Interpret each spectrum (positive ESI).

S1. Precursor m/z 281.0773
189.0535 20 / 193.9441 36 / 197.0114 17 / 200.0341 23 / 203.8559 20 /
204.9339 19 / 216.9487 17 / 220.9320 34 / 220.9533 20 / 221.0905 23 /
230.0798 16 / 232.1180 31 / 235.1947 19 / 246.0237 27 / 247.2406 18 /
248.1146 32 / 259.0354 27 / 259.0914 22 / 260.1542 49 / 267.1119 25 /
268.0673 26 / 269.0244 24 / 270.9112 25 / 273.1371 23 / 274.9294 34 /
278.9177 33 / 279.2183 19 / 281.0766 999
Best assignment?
Ion formula probably C15H14NaO4+. This scan alone may not settle the call. tR 349 s.

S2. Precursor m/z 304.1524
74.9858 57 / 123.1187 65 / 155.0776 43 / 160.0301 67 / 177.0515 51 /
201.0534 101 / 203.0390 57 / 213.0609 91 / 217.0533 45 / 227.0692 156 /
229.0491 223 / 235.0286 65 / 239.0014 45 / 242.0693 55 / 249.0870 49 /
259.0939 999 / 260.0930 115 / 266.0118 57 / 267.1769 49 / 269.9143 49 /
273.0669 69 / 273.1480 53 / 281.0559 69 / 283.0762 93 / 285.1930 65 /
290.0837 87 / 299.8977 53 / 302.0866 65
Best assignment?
Ion formula probably C17H22NO4+. tR 347 s.
Annotated peaks: 177.0515 C10H9O3+ (C7H13NO lost); 201.0534 C12H9O3+ (C5H13NO lost); 227.0692 C14H11O3+ (C3H11NO lost); 259.0939 C15H15O4+ (C2H7N lost)

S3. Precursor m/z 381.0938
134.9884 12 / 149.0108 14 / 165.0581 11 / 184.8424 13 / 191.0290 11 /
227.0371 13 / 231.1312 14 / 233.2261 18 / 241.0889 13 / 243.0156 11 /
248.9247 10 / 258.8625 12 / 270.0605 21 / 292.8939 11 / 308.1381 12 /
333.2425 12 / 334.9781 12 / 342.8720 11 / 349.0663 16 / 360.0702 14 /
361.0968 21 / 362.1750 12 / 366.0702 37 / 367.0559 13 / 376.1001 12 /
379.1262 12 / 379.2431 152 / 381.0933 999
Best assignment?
Ion formula probably C19H18NaO7+. This scan alone may not settle the call. tR 338 s.

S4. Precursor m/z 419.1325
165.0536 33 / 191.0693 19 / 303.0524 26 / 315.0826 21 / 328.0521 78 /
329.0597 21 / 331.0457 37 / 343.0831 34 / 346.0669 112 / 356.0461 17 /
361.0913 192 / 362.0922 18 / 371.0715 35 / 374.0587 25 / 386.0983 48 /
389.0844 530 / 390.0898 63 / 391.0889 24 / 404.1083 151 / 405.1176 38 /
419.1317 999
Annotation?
[M+H]+ of C21H22O9; a weak lead is 7-Hydroxy-3,3',4',5,6,8-hexamethoxyflavone, COc1ccc(-c2oc3c(OC)c(O)c(OC)c(OC)c3c(=O)c2OC)cc1OC or something close to it. Class: Flavonoids. tR 341 s.
Chance of each structure for C21H22O9 [M+H]+: 30% COc1ccc(-c2oc3c(OC)c(OC)c(OC)c(O)c3c(=O)c2OC)cc1OC; 7% Natsudaidain, COc1ccc(-c2oc3c(OC)c(OC)c(OC)c(OC)c3c(=O)c2O)cc1OC; 5% 7-Hydroxy-3,3',4',5,6,8-hexamethoxyflavone, COc1ccc(-c2oc3c(OC)c(O)c(OC)c(OC)c3c(=O)c2OC)cc1OC; 3% Gardenin A, COc1cc(-c2cc(=O)c3c(O)c(OC)c(OC)c(OC)c3o2)cc(OC)c1OC; 55% something else
Annotated peaks: 165.0536 C9H9O3+; 329.0597 C17H13O7+ (C4H10O2 lost); 361.0913 C18H17O8+ (C3H6O lost); 371.0715 C19H15O8+ (C2H8O lost); 389.0844 C19H17O9+ (C2H6 lost); 405.1176 C20H21O9+ (CH2 lost); 419.1317 precursor

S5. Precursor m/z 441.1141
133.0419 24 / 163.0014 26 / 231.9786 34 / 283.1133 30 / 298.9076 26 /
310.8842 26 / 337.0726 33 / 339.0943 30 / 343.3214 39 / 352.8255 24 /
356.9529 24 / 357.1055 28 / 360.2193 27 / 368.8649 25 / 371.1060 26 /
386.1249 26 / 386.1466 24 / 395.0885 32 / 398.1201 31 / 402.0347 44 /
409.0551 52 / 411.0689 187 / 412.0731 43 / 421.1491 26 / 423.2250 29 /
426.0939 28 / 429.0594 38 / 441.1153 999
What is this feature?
Ion formula probably C21H22NaO9+. This scan alone may not settle the call. tR 340 s.

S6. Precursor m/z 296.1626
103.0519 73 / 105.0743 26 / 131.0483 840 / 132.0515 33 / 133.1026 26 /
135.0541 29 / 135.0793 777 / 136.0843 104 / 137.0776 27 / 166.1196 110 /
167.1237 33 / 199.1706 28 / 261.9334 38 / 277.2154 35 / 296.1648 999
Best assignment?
The ion is C19H22NO2+. This scan alone may not settle the call. tR 343 s.
Annotated peaks: 103.0519 C8H7+ (C11H15NO2 lost); 131.0483 C9H7O+ (C10H15NO lost); 135.0793 C9H11O+ (C10H11NO lost); 296.1648 precursor

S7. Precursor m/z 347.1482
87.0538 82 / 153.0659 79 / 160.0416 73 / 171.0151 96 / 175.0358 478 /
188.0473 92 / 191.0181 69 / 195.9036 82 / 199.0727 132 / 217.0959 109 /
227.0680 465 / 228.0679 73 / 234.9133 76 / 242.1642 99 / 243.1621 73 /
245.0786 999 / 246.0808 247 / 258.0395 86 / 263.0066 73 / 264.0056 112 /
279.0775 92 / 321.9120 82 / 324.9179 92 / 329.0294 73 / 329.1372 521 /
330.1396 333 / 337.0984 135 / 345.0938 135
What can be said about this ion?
C19H23O6+; most likely C19H22O6 as [M+H]+. No structure assigned. Class: Coumarins and derivatives. tR 356 s.
Chance of each structure for C19H22O6 [M+H]+: 29% CC(C)CC(=O)OC1C(O)c2c(ccc3ccc(=O)oc23)OC1(C)C; 6% CC(C)CC(=O)OC(C)(C)C1Oc2ccc3ccc(=O)oc3c2C1O; 5% CCC(C)C(=O)OC1C(O)c2c(ccc3ccc(=O)oc23)OC1(C)C; 60% something else
Annotated peaks: 199.0727 C13H11O2+ (C6H12O4 lost); 227.0680 C14H11O3+ (C5H12O3 lost); 245.0786 C14H13O4+ (C5H10O2 lost); 329.1372 C19H21O5+ (H2O lost)

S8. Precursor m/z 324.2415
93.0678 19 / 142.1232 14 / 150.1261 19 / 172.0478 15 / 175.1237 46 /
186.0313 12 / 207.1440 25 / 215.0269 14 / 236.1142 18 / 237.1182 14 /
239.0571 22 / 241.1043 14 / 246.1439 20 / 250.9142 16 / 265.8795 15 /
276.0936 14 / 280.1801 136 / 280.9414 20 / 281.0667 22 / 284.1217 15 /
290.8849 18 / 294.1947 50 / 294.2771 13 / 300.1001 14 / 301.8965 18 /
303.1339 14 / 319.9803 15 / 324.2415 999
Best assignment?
[M+H]+ of C21H29N3, probably 4-[4-(diethylamino)benzenecarboximidoyl]-N,N-diethylaniline, CCN(CC)c1ccc(C(=N)c2ccc(N(CC)CC)cc2)cc1. tR 344 s.

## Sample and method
Sample origin: Citrus sinensis
MS platform: maXis 4G
Preparation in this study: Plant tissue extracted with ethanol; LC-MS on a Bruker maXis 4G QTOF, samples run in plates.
Hlb disease rating: 2.5
Strain: Parson Brown
Material: Roots
Genotype: rootstock: Sour Orange
Health: Survivor
Dataset: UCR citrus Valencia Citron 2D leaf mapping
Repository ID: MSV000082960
